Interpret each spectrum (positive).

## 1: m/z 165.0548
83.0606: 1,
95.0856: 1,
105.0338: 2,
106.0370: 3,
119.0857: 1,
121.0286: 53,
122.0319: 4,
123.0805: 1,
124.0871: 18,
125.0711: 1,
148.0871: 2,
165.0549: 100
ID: Tentative composition C9H9O3+. Observed at 200 s.
Assigned peaks: 105.0338 = C7H5O+ loss of C2H4O2; 121.0286 = C7H5O2+ loss of C2H4O; 165.0549 = C9H9O3+ precursor

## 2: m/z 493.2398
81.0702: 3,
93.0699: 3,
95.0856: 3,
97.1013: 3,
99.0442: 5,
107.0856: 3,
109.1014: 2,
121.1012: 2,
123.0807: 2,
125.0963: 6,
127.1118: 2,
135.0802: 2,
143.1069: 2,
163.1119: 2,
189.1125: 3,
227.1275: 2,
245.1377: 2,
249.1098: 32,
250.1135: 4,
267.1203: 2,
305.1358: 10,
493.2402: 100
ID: Likely formula C24H38O9 ([M+Na]+, ion C24H38NaO9+). Observed at 200 s.
Assigned peaks: 81.0702 = C6H9+; 93.0699 = C7H9+; 95.0856 = C7H11+; 97.1013 = C7H13+; 99.0442 = C5H7O2+; 107.0856 = C8H11+; 109.1014 = C8H13+; 121.1012 = C9H13+; 123.0807 = C8H11O+; 125.0963 = C8H13O+; 127.1118 = C8H15O+; 135.0802 = C9H11O+; 143.1069 = C8H15O2+; 163.1119 = C11H15O+; 189.1125 = C9H17O4+; 227.1275 = C12H19O4+; 249.1098 = C12H18NaO4+; 267.1203 = C12H20NaO5+; 305.1358 = C15H22NaO5+ loss of C9H16O4; 493.2402 = C24H38NaO9+ precursor

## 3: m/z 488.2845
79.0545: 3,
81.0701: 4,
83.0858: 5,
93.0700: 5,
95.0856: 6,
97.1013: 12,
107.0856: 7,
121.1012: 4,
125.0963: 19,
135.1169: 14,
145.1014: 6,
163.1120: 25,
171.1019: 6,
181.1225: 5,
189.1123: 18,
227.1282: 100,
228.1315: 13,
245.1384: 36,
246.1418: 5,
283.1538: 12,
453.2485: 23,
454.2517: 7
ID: Tentative composition C24H42NO9+. Another ion of the same compound would help confirm this. Observed at 200 s.
Assigned peaks: 83.0858 = C6H11+; 93.0700 = C7H9+; 95.0856 = C7H11+; 97.1013 = C7H13+; 107.0856 = C8H11+; 121.1012 = C9H13+; 125.0963 = C8H13O+; 135.1169 = C10H15+; 145.1014 = C11H13+; 163.1120 = C11H15O+; 171.1019 = C9H15O3+; 181.1225 = C11H17O2+; 189.1123 = C9H17O4+; 227.1282 = C12H19O4+; 245.1384 = C12H21O5+; 283.1538 = C15H23O5+; 453.2485 = C24H37O8+ loss of H2O + NH3

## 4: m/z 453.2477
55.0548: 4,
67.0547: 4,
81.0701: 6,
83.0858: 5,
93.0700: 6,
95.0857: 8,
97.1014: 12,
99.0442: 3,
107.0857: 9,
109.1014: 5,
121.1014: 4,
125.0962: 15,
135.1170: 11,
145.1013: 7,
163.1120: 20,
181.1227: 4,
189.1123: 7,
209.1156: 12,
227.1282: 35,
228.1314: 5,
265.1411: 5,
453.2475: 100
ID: Tentative composition C24H37O8+. Another ion of the same compound would help confirm this. Observed at 201 s.
Assigned peaks: 55.0548 = C4H7+; 67.0547 = C5H7+; 81.0701 = C6H9+; 83.0858 = C6H11+; 93.0700 = C7H9+; 95.0857 = C7H11+; 97.1014 = C7H13+; 99.0442 = C5H7O2+; 107.0857 = C8H11+; 109.1014 = C8H13+; 121.1014 = C9H13+; 125.0962 = C8H13O+; 135.1170 = C10H15+; 145.1013 = C11H13+; 163.1120 = C11H15O+; 181.1227 = C11H17O2+; 189.1123 = C9H17O4+; 227.1282 = C12H19O4+; 453.2475 = C24H37O8+ precursor

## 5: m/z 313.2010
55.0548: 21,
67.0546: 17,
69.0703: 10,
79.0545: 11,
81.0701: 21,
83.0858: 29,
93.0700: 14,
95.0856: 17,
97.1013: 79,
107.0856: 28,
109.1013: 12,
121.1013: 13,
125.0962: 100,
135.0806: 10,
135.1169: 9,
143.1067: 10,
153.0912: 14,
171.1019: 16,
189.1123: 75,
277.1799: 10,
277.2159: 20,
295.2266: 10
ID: Tentative composition C17H29O5+. Observed at 201 s.
Assigned peaks: 55.0548 = C4H7+; 67.0546 = C5H7+; 69.0703 = C5H9+; 79.0545 = C6H7+; 81.0701 = C6H9+; 83.0858 = C6H11+; 93.0700 = C7H9+; 95.0856 = C7H11+; 97.1013 = C7H13+; 107.0856 = C8H11+; 109.1013 = C8H13+; 121.1013 = C9H13+ loss of C8H16O5; 125.0962 = C8H13O+ loss of C9H16O4; 135.0806 = C9H11O+ loss of C8H18O4; 135.1169 = C10H15+ loss of C7H14O5; 143.1067 = C8H15O2+ loss of C9H14O3; 153.0912 = C9H13O2+ loss of C8H16O3; 171.1019 = C9H15O3+ loss of C8H14O2; 189.1123 = C9H17O4+ loss of C8H12O; 277.1799 = C17H25O3+ loss of 2 H2O

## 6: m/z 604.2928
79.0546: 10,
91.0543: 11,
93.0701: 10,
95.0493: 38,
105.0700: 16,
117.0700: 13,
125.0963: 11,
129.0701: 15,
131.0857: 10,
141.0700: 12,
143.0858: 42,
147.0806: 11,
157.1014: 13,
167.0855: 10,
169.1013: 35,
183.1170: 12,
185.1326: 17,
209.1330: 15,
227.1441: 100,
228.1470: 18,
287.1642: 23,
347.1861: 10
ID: Tentative composition C28H46NO13+. A better scan would help confirm this. Observed at 201 s.
Assigned peaks: 79.0546 = C6H7+; 91.0543 = C7H7+; 93.0701 = C7H9+; 95.0493 = C6H7O+; 105.0700 = C8H9+; 117.0700 = C9H9+; 125.0963 = C8H13O+; 129.0701 = C10H9+; 131.0857 = C10H11+; 141.0700 = C11H9+; 143.0858 = C11H11+; 147.0806 = C10H11O+; 157.1014 = C12H13+; 167.0855 = C13H11+; 169.1013 = C13H13+; 183.1170 = C14H15+; 185.1326 = C14H17+; 209.1330 = C16H17+; 227.1441 = C16H19O+; 287.1642 = C18H23O3+; 347.1861 = C20H27O5+

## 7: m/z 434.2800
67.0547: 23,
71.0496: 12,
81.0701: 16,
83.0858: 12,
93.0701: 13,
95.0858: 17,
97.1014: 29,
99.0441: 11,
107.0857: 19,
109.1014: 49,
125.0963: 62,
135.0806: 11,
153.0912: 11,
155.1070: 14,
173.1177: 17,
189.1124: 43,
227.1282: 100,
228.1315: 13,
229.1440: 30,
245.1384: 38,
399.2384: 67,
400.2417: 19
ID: Low-mass fragments fit 109.1014 C8H13+, 107.0857 C8H11+, 97.1014 C7H13+, 95.0858 C7H11+, 93.0701 C7H9+, 83.0858 C6H11+, 81.0701 C6H9+, 71.0496 C4H7O+, 67.0547 C5H7+. Observed at 201 s.

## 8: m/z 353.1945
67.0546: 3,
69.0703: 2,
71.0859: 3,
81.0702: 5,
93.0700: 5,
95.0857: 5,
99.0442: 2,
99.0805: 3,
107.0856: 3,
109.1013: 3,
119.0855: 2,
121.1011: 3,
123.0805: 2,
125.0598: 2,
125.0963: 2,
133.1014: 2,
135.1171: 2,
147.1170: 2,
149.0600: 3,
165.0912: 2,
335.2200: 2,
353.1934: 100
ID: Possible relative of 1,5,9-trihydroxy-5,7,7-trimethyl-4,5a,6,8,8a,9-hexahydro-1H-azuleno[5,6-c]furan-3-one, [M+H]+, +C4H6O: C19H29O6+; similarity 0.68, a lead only. Tentative formulas, best first: C19H29O6+ (score 0.30, explains 96%). Low-mass fragments fit 147.1170 C11H15+, 135.1171 C10H15+, 133.1014 C10H13+, 121.1011 C9H13+, 119.0855 C9H11+, 109.1013 C8H13+, 107.0856 C8H11+, 95.0857 C7H11+, 93.0700 C7H9+, 81.0702 C6H9+, 71.0859 C5H11+, 69.0703 C5H9+, 67.0546 C5H7+. Observed at 202 s.

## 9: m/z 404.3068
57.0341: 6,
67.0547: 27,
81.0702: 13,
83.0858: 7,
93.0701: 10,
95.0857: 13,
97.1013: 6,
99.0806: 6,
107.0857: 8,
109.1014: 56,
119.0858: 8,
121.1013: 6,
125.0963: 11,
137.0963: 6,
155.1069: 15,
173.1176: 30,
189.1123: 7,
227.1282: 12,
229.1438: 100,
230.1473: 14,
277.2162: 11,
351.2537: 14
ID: Low-mass fragments fit 121.1013 C9H13+, 119.0858 C9H11+, 109.1014 C8H13+, 107.0857 C8H11+, 97.1013 C7H13+, 95.0857 C7H11+, 93.0701 C7H9+, 83.0858 C6H11+, 81.0702 C6H9+, 67.0547 C5H7+, 57.0341 C3H5O+. Observed at 202 s.

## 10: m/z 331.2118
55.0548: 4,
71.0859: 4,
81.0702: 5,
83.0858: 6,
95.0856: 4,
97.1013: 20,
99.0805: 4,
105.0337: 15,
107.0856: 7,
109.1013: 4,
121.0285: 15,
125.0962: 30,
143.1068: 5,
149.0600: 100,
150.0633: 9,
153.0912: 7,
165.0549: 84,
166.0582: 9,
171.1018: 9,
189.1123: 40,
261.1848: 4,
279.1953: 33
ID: Likely formula C17H30O6 ([M+H]+, ion C17H31O6+). Observed at 202 s.
Assigned peaks: 55.0548 = C4H7+; 81.0702 = C6H9+; 83.0858 = C6H11+; 97.1013 = C7H13+; 99.0805 = C6H11O+; 105.0337 = C7H5O+; 107.0856 = C8H11+; 121.0285 = C7H5O2+; 125.0962 = C8H13O+; 143.1068 = C8H15O2+ loss of C9H16O4; 149.0600 = C9H9O2+ loss of C8H22O4; 153.0912 = C9H13O2+ loss of C8H18O4; 165.0549 = C9H9O3+ loss of C8H22O3; 171.1018 = C9H15O3+ loss of C8H16O3; 189.1123 = C9H17O4+ loss of C8H14O2

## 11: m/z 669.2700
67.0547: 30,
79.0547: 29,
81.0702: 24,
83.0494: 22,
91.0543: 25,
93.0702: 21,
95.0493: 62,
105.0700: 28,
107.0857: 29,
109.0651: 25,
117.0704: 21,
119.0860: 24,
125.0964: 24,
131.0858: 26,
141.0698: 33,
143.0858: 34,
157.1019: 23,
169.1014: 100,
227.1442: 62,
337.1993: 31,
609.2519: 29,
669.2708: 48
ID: Likely formula C30H46O15 ([M+Na]+, ion C30H46NaO15+). Another ion of the same compound would help confirm this. Observed at 203 s.
Assigned peaks: 67.0547 = C5H7+; 79.0547 = C6H7+; 81.0702 = C6H9+; 83.0494 = C5H7O+; 91.0543 = C7H7+; 93.0702 = C7H9+; 95.0493 = C6H7O+; 105.0700 = C8H9+; 107.0857 = C8H11+; 109.0651 = C7H9O+; 117.0704 = C9H9+; 119.0860 = C9H11+; 125.0964 = C8H13O+; 131.0858 = C10H11+; 141.0698 = C11H9+; 143.0858 = C11H11+; 157.1019 = C12H13+; 169.1014 = C13H13+; 227.1442 = C16H19O+; 337.1993 = C17H30NaO5+; 609.2519 = C28H42NaO13+ loss of C2H4O2; 669.2708 = C30H46NaO15+ precursor

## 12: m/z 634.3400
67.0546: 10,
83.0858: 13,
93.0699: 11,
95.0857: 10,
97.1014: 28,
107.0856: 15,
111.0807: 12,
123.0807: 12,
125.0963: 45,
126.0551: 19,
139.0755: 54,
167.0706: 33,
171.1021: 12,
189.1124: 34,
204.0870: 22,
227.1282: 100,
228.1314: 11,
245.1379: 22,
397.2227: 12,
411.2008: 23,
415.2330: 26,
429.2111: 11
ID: Tentative composition C30H52NO13+. Observed at 203 s.
Assigned peaks: 67.0546 = C5H7+; 83.0858 = C6H11+; 93.0699 = C7H9+; 95.0857 = C7H11+; 97.1014 = C7H13+; 107.0856 = C8H11+; 111.0807 = C7H11O+; 123.0807 = C8H11O+; 125.0963 = C8H13O+; 139.0755 = C8H11O2+; 167.0706 = C9H11O3+; 171.1021 = C9H15O3+; 189.1124 = C9H17O4+; 204.0870 = C8H14NO5+; 227.1282 = C12H19O4+; 245.1379 = C12H21O5+; 397.2227 = C21H33O7+; 411.2008 = C21H31O8+; 415.2330 = C21H35O8+; 429.2111 = C21H33O9+

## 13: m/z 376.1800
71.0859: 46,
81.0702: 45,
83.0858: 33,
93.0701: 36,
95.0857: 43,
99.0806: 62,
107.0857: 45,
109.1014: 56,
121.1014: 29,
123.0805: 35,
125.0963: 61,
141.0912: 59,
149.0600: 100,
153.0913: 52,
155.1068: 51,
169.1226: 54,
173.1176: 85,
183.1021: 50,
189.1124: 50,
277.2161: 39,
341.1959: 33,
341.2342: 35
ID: Tentative formulas, best first: C17H30NO6S+ (score 0.16, explains 87%). Low-mass fragments fit 121.1014 C9H13+, 109.1014 C8H13+, 107.0857 C8H11+, 95.0857 C7H11+, 93.0701 C7H9+, 83.0858 C6H11+, 81.0702 C6H9+, 71.0859 C5H11+. Observed at 203 s.

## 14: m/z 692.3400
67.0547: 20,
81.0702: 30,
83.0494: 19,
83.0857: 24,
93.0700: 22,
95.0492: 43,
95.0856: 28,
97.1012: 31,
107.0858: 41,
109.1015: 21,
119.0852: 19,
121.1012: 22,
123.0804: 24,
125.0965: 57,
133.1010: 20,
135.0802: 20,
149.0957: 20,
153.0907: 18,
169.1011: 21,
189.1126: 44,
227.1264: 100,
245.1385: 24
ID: Tentative composition C32H52NO15+. The selected precursor is its M+2 isotope peak. Observed at 204 s.

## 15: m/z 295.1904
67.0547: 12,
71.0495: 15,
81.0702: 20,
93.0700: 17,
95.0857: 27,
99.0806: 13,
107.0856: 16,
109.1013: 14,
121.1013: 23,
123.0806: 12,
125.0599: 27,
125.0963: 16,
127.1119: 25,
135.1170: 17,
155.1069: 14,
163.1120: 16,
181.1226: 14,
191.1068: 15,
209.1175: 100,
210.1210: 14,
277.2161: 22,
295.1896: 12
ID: Likely formula C17H26O4 ([M+H]+, ion C17H27O4+). Observed at 204 s.
Assigned peaks: 67.0547 = C5H7+; 71.0495 = C4H7O+; 81.0702 = C6H9+; 93.0700 = C7H9+; 95.0857 = C7H11+; 99.0806 = C6H11O+ loss of C11H16O3; 107.0856 = C8H11+ loss of C9H16O4; 109.1013 = C8H13+ loss of C9H14O4; 121.1013 = C9H13+ loss of C8H14O4; 123.0806 = C8H11O+ loss of C9H16O3; 125.0599 = C7H9O2+ loss of C10H18O2; 125.0963 = C8H13O+ loss of C9H14O3; 127.1119 = C8H15O+ loss of C9H12O3; 135.1170 = C10H15+ loss of C7H12O4; 155.1069 = C9H15O2+ loss of C8H12O2; 163.1120 = C11H15O+ loss of C6H12O3; 181.1226 = C11H17O2+ loss of C6H10O2; 191.1068 = C12H15O2+ loss of C5H12O2; 209.1175 = C12H17O3+ loss of C5H10O; 295.1896 = C17H27O4+ precursor

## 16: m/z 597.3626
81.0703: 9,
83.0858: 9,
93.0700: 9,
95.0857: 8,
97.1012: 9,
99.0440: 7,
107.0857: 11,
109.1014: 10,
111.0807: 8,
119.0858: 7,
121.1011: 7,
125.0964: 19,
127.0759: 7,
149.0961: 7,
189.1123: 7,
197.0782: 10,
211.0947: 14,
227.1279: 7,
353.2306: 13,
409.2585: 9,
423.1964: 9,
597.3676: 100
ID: Low-mass fragments fit 127.0759 C7H11O2+, 121.1011 C9H13+, 119.0858 C9H11+, 109.1014 C8H13+, 107.0857 C8H11+, 97.1012 C7H13+, 95.0857 C7H11+, 93.0700 C7H9+, 83.0858 C6H11+, 81.0703 C6H9+. Observed at 204 s.

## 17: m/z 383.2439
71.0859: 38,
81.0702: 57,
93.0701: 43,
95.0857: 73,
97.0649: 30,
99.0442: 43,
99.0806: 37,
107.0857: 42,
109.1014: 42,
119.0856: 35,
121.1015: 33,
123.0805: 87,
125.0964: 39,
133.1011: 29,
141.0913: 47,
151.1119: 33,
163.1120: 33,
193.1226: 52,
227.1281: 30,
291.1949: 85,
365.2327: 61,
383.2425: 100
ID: Tentative composition C21H35O6+. A better scan would help confirm this. Observed at 204 s.
Assigned peaks: 71.0859 = C5H11+; 81.0702 = C6H9+; 93.0701 = C7H9+; 95.0857 = C7H11+; 97.0649 = C6H9O+; 99.0442 = C5H7O2+; 99.0806 = C6H11O+; 107.0857 = C8H11+; 109.1014 = C8H13+; 119.0856 = C9H11+; 121.1015 = C9H13+; 123.0805 = C8H11O+; 125.0964 = C8H13O+; 133.1011 = C10H13+; 141.0913 = C8H13O2+; 151.1119 = C10H15O+; 163.1120 = C11H15O+; 193.1226 = C12H17O2+ loss of C9H18O4; 227.1281 = C12H19O4+ loss of C9H16O2; 291.1949 = C18H27O3+ loss of C3H8O3; 365.2327 = C21H33O5+ loss of H2O; 383.2425 = C21H35O6+ precursor

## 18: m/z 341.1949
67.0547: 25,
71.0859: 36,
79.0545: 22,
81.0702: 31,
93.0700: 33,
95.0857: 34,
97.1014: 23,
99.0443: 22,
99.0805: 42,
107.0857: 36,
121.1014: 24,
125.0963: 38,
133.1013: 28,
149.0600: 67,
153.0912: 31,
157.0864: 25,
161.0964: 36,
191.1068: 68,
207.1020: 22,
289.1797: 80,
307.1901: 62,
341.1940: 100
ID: Tentative composition C18H29O6+. A better scan would help confirm this. Observed at 205 s.
Assigned peaks: 67.0547 = C5H7+; 71.0859 = C5H11+; 79.0545 = C6H7+; 81.0702 = C6H9+; 93.0700 = C7H9+; 95.0857 = C7H11+; 97.1014 = C7H13+; 99.0443 = C5H7O2+; 99.0805 = C6H11O+; 107.0857 = C8H11+; 121.1014 = C9H13+; 125.0963 = C8H13O+; 133.1013 = C10H13+; 149.0600 = C9H9O2+ loss of C9H20O4; 153.0912 = C9H13O2+ loss of C9H16O4; 157.0864 = C8H13O3+ loss of C10H16O3; 161.0964 = C11H13O+ loss of C7H16O5; 191.1068 = C12H15O2+ loss of C6H14O4; 207.1020 = C12H15O3+ loss of C6H14O3; 341.1940 = C18H29O6+ precursor

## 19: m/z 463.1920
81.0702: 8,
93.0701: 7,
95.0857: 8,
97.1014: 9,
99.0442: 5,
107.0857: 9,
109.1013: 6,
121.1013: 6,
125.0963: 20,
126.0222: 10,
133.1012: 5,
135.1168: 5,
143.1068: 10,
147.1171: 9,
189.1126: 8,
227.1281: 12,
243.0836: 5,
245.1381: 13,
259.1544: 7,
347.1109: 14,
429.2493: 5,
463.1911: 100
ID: Tentative formulas, best first: C19H31N2O11+ (score 0.50, explains 100%). Low-mass fragments fit 147.1171 C11H15+, 135.1168 C10H15+, 133.1012 C10H13+, 121.1013 C9H13+, 109.1013 C8H13+, 107.0857 C8H11+, 97.1014 C7H13+, 95.0857 C7H11+, 93.0701 C7H9+, 81.0702 C6H9+. Observed at 205 s.

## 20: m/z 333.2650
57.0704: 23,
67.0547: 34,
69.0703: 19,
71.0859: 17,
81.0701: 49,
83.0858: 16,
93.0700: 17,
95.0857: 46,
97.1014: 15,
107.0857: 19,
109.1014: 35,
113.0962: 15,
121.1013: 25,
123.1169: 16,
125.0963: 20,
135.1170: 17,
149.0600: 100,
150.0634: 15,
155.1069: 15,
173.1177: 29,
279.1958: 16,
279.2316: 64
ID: The ion is C18H37O5+. Class: Fatty Acyls. Observed at 206 s.
Assigned peaks: 57.0704 = C4H9+; 67.0547 = C5H7+; 69.0703 = C5H9+; 71.0859 = C5H11+; 81.0701 = C6H9+; 83.0858 = C6H11+; 93.0700 = C7H9+; 95.0857 = C7H11+; 97.1014 = C7H13+; 107.0857 = C8H11+; 109.1014 = C8H13+; 113.0962 = C7H13O+; 121.1013 = C9H13+; 123.1169 = C9H15+; 125.0963 = C8H13O+; 135.1170 = C10H15+ loss of C8H22O5; 155.1069 = C9H15O2+ loss of C9H22O3; 173.1177 = C9H17O3+ loss of C9H20O2; 279.2316 = C18H31O2+ loss of 3 H2O

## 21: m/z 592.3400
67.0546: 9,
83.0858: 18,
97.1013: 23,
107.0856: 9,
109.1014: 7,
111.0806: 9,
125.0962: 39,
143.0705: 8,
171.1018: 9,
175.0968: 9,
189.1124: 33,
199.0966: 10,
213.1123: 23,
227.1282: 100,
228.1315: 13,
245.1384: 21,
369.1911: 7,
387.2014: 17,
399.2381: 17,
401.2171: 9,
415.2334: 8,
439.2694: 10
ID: Low-mass fragments fit 109.1014 C8H13+, 107.0856 C8H11+, 97.1013 C7H13+, 83.0858 C6H11+, 67.0546 C5H7+. Observed at 206 s.

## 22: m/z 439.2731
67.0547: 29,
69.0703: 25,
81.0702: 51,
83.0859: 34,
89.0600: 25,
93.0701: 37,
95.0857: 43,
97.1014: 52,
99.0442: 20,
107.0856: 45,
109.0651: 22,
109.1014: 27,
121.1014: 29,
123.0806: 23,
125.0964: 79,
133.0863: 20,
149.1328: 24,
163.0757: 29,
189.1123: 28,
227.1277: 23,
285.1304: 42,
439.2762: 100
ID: Tentative formulas, best first: C21H43O7S+ (score 0.66, explains 94%). If right, neutral C21H42O7S, [M+H]+. If C21H43O7S+: assigned ions: 227.1277 C12H19O4+, 189.1123 C9H17O4+, 163.0757 C10H11O2+, 149.1328 C11H17+, 133.0863 C6H13O3+, 125.0964 C8H13O+, 123.0806 C8H11O+, 121.1014 C9H13+, 109.1014 C8H13+, 109.0651 C7H9O+, 107.0856 C8H11+, 99.0442 C5H7O2+, 97.1014 C7H13+, 95.0857 C7H11+, 93.0701 C7H9+, 89.0600 C4H9O2+, 83.0859 C6H11+, 81.0702 C6H9+, 69.0703 C5H9+, 67.0547 C5H7+. Observed at 206 s.

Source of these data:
Organism or sample type: Homo sapiens
Mass spectrometer: Q Exactive
Extract: ethanol-water (9:1)
Material: feces
Method: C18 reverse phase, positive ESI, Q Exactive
Time: day 1
